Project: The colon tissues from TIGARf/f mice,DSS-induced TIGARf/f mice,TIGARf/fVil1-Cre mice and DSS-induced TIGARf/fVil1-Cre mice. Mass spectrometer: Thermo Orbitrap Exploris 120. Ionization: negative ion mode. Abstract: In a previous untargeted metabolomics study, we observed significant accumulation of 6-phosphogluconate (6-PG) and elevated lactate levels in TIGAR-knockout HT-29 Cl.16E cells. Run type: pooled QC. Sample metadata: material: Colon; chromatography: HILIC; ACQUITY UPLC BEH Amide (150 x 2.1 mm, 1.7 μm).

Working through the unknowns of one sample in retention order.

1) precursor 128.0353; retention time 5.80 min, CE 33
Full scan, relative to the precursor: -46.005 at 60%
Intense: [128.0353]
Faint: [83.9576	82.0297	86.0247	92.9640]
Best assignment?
Ion formula C5H6NO3-; adduct and structure open.

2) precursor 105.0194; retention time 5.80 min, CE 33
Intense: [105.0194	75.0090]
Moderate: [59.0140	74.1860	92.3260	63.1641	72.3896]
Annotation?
Ion formula C3H5O4-; adduct and structure open.

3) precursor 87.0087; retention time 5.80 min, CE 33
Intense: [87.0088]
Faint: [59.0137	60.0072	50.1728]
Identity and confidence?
Ion formula C3H3O3-; adduct and structure open. A better scan would help confirm this.

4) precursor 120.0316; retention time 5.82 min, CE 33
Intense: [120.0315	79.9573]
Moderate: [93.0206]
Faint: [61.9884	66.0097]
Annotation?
Ion formula probably C4H2N5-. The spectrum may be mixed.

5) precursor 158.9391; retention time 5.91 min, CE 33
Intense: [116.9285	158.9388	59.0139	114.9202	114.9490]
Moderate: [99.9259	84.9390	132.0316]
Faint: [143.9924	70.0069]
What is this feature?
Reads as inorganic or metal-containing ion. Confidence 0.80.

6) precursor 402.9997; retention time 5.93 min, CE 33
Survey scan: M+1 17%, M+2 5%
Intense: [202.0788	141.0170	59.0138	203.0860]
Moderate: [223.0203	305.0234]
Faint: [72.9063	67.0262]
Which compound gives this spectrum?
Neutral losses: H3PO4 to 305.0234. By mass alone: 59.0138 C2H3O2-.

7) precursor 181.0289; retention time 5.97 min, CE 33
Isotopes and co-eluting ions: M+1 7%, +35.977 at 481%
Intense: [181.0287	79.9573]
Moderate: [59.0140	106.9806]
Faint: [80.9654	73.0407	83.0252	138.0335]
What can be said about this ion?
[M-H]- of C4H10N2O4S, probably 2-[(2-aminoacetyl)amino]ethanesulfonic acid, NCC(=O)NCCS(=O)(=O)O. Confidence 0.73.
Possible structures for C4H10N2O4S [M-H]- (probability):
- 2-[(2-aminoacetyl)amino]ethanesulfonic acid, NCC(=O)NCCS(=O)(=O)O 73%
- other 27%
Assigned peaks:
- 59.0140 = C2H3O2-
- 73.0407 = C2H5N2O-
- 80.9654 = HO3S-
- 83.0252 = C3H3N2O- (CH6O3S lost)
- 106.9806 = C2H3O3S- (C2H6N2O lost)
- 181.0287 = C4H9N2O4S- precursor

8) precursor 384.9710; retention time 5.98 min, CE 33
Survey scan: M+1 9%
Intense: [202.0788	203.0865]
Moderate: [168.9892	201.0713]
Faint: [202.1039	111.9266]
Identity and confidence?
Formula candidates: C16H11Cl2O5S-, score 0.23.

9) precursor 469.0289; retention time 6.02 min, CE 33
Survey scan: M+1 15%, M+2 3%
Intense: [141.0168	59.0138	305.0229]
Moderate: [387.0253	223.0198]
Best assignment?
Likely salt cluster ion: C12H18O12Na5-. Confidence 0.92.

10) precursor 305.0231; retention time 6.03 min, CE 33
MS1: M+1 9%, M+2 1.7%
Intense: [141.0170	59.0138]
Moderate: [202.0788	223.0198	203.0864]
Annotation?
Likely salt cluster ion: C8H12O8Na3-. Confidence 0.96.

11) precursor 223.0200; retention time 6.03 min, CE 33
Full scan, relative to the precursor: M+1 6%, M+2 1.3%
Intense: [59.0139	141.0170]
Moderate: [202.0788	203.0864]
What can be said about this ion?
Likely salt cluster ion: C6H9O6Na2-. Confidence 0.97.

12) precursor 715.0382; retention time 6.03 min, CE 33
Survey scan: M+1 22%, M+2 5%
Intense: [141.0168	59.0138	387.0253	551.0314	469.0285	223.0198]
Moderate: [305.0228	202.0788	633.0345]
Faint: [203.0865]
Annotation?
Likely salt cluster ion: C18H27O18Na8-. Confidence 0.56.

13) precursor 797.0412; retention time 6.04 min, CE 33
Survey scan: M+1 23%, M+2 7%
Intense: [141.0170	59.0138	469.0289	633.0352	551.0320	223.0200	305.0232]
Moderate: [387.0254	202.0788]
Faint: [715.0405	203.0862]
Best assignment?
Likely salt cluster ion: C20H30O20Na9-. Confidence 0.65.

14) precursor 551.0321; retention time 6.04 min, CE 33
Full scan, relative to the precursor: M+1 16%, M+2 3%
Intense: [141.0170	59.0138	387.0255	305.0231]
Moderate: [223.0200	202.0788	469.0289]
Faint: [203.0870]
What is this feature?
Likely salt cluster ion: C14H21O14Na6-. Confidence 0.94.

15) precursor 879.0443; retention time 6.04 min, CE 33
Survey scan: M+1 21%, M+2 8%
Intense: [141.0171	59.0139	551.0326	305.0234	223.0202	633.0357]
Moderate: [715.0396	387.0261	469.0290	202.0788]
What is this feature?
Likely salt cluster ion: C22H33O22Na10-. Confidence 0.92.

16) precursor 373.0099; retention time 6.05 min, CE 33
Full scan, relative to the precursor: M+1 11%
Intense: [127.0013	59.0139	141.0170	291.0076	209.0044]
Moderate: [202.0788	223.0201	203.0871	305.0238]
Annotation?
Formula candidates: C16H9ClF3O5-, score 0.19. By mass alone: 59.0139 C2H3O2-.
